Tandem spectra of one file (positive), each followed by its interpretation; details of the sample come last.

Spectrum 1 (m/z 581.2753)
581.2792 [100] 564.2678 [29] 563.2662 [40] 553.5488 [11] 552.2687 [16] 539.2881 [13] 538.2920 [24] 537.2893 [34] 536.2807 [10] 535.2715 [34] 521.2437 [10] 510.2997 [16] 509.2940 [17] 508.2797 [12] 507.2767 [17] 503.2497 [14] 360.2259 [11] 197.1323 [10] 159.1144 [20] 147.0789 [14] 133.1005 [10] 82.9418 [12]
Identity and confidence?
Best ion formula, uncertain: C34H37N4O5+. It comes off at 8.3 min.

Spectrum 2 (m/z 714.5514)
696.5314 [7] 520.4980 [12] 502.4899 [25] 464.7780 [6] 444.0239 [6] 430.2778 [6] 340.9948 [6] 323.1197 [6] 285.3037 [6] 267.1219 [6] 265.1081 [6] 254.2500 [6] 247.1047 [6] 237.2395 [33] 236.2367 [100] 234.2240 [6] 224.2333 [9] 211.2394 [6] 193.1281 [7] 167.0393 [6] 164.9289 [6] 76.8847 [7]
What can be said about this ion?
A weak lead: HexCer 34:2;O3, C40H75NO9, [M+H]+. Estimated probability 0.62. It comes off at 9.9 min.
Peaks: 520.4980 = C38H64+•; 430.2778 = C22H40NO7+; 267.1219 = C14H19O5+; 265.1081 = C14H17O5+; 236.2367 = C16H30N+

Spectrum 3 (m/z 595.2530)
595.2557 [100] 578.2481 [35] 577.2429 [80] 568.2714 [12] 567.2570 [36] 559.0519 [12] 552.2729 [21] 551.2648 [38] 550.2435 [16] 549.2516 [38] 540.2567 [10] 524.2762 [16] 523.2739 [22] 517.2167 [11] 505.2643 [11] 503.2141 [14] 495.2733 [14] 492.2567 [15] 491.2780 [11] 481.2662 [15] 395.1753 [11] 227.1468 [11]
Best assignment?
Candidate ion formulas, none certain: C32H37F2N4O3S+ 0.13. Mass differences fit H2O to 577.2429, CO to 567.2570, CO2 to 551.2648. It comes off at 7.7 min.

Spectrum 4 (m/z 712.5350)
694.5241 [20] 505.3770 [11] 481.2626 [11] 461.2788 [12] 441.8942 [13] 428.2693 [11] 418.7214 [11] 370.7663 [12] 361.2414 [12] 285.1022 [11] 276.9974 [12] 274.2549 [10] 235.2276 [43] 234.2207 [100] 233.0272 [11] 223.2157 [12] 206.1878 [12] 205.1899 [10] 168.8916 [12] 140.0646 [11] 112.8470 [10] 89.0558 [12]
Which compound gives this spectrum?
A weak lead: HexCer 34:3;O3, C40H73NO9, [M+H]+. It comes off at 9.7 min.

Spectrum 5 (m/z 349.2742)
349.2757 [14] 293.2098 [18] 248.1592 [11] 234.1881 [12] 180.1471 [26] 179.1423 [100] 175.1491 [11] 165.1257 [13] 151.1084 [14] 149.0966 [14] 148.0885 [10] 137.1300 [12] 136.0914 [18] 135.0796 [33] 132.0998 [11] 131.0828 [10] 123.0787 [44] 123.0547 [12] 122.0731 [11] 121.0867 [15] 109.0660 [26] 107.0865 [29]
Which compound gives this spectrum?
Best ion formula, uncertain: C22H37O3+. It comes off at 6.9 min.

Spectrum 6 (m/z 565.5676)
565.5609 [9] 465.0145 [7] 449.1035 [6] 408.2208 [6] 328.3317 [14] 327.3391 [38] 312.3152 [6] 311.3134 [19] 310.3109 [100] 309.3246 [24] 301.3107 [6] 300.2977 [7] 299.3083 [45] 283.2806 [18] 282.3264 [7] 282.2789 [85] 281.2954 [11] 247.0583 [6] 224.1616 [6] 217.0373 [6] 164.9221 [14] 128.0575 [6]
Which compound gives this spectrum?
Likely N-[2-(hexadecanoylamino)ethyl]octadecanamide, CCCCCCCCCCCCCCCCCC(=O)NCCNC(=O)CCCCCCCCCCCCCCC or a close isomer (C36H72N2O2, [M+H]+). Class: Fatty Acyls. This scan alone may not settle the call. Estimated probability 0.72. It comes off at 10.5 min.
Peaks: 565.5609 = C36H73N2O2+ precursor; 310.3109 = C20H40NO+; 282.2789 = C18H36NO+; 281.2954 = C18H37N2+
Ranked candidates for C36H72N2O2 [M+H]+: N-[2-(hexadecanoylamino)ethyl]octadecanamide, CCCCCCCCCCCCCCCCCC(=O)NCCNC(=O)CCCCCCCCCCCCCCC 0.72; other 0.28

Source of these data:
Source given for the study: Porites
Mass spectrometer: maXis
Run details: method: maXis QTOF
Study: Coral Interface Metabolomics
